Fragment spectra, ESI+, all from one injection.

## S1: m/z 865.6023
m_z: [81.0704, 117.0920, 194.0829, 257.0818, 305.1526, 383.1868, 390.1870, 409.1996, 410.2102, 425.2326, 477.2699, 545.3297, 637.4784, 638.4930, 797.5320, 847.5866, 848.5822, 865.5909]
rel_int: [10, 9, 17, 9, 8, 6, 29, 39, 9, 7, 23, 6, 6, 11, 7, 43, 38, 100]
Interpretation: Low-mass fragments fit 117.0920 C6H13O2+, 81.0704 C6H9+. It comes off at 415 s.

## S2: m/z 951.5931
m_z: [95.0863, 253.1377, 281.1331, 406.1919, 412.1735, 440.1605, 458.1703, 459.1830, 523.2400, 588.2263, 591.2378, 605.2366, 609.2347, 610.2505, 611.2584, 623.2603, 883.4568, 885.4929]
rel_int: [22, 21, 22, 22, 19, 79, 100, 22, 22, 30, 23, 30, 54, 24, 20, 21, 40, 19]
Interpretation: Low-mass fragments fit 95.0863 C7H11+. It comes off at 419 s.

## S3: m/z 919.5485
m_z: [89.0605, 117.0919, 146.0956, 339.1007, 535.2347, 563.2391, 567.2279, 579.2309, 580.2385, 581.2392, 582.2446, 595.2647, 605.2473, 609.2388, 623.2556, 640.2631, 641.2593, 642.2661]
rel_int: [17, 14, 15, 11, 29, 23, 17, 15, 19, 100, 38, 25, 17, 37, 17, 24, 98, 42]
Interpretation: Low-mass fragments fit 146.0956 C10H12N+, 117.0919 C6H13O2+, 89.0605 C4H9O2+. Commonly read as 89.0605 (polyethylene glycol unit), though other structures fit. It comes off at 415 s.

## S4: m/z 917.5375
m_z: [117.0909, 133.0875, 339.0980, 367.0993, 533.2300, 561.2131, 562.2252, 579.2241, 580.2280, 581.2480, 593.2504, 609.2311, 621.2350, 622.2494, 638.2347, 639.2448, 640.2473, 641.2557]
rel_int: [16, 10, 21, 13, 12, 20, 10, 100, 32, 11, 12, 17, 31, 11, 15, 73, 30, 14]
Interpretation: No annotation. It comes off at 417 s.

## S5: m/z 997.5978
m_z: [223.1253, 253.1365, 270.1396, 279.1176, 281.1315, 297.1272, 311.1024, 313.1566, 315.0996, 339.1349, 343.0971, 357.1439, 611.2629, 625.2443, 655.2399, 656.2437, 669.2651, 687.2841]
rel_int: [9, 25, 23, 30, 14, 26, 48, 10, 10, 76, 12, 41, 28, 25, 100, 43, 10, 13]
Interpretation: No annotation. It comes off at 419 s.

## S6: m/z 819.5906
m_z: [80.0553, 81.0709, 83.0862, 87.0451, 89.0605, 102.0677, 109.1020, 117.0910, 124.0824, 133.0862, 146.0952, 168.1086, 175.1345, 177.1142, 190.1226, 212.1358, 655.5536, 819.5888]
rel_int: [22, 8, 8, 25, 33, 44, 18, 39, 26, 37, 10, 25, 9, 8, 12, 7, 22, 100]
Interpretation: Low-mass fragments fit 133.0862 C6H13O3+, 109.1020 C8H13+, 89.0605 C4H9O2+, 87.0451 C4H7O2+, 83.0862 C6H11+, 81.0709 C6H9+. Commonly read as 133.0862 (polyethylene glycol unit), 89.0605 (polyethylene glycol unit), though other structures fit. It comes off at 419 s.

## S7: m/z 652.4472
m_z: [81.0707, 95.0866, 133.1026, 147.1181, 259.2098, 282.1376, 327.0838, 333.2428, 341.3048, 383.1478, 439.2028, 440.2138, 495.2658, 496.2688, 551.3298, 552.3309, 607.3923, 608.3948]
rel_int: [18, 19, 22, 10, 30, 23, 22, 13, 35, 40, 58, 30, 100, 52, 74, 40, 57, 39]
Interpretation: Precursor loses C2H7N to 607.3923. Low-mass fragments fit 81.0707 C6H9+. It comes off at 413 s.

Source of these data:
Organism: Zea mays
MS platform: Q-Exactive
Preparation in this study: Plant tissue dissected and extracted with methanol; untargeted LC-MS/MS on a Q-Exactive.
Extract: methanol
Material: corn plant tissue
Treatment: untreated control
Title: Corn-Bacillus Interaction V
Accession: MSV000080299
